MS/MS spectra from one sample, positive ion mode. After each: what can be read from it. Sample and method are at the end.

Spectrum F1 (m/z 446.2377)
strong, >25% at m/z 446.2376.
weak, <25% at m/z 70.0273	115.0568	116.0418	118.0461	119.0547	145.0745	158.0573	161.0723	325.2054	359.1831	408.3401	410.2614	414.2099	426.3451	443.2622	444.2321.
Mass differences fit CH4O to 414.2099, HCl to 410.2614. RT 354 s.

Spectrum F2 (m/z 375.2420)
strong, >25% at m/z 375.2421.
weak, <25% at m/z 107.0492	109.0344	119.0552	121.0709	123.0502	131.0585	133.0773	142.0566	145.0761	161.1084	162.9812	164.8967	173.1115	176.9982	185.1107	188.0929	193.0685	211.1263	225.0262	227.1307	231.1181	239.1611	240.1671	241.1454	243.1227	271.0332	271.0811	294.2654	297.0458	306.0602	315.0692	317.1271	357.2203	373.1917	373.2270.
Fragments with one fitting formula: 145.0761 C9H9N2+, 107.0492 C7H7O+. RT 355 s.

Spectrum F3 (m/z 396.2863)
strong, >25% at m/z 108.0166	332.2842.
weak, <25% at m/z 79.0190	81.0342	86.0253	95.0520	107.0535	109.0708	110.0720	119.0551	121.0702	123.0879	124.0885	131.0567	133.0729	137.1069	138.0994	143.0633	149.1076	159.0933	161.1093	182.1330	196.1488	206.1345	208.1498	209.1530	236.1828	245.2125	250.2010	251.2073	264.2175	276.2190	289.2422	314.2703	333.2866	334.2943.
Fragments with one fitting formula: 149.1076 C9H13N2+, 137.1069 C8H13N2+. RT 364 s.

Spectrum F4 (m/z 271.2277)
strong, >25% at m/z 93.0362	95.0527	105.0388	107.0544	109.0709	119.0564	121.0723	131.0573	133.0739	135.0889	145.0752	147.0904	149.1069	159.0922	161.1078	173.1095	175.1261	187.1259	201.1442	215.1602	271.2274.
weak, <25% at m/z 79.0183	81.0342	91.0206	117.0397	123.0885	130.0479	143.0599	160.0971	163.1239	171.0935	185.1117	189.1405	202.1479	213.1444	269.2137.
No confident match or formula. RT 367 s.

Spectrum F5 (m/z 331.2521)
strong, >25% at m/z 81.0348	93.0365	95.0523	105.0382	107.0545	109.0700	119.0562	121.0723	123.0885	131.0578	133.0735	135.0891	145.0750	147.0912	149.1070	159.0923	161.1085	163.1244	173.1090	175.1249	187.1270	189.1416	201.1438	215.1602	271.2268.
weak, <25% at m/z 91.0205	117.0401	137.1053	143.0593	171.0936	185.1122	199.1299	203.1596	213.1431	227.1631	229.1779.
Unknown. RT 367 s.

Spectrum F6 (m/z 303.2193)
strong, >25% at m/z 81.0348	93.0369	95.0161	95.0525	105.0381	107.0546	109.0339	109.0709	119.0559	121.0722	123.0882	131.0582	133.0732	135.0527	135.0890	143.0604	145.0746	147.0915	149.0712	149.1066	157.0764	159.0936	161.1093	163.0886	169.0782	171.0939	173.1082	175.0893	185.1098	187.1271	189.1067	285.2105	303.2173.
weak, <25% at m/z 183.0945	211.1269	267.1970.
Mass differences fit 2 H2O to 267.1970. Fragments with one fitting formula: 157.0764 C10H9N2+, 147.0915 C9H11N2+, 143.0604 C9H7N2+. RT 369 s.

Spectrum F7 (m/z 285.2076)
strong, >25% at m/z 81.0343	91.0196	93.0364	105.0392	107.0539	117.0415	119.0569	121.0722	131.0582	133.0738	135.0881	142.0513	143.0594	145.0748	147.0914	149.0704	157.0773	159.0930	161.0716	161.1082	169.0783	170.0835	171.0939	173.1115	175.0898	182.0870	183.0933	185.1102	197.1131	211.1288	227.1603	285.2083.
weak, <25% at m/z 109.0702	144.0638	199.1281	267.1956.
Mass differences fit H2O to 267.1956. Fragments with one fitting formula: 147.0914 C9H11N2+. RT 370 s.

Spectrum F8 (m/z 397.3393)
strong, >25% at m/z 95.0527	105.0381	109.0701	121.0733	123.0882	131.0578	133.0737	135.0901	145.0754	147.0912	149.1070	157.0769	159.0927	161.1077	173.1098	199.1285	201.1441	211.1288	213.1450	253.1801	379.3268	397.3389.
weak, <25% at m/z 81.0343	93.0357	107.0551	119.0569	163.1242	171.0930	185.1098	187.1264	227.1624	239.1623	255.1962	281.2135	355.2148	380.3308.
Fragments with one fitting formula: 161.1077 C10H13N2+, 149.1070 C9H13N2+, 147.0912 C9H11N2+. RT 373 s.

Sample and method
Sample origin: Lobophytum sp.
Instrument: maXis
Run details: material: soft coral extract
Project: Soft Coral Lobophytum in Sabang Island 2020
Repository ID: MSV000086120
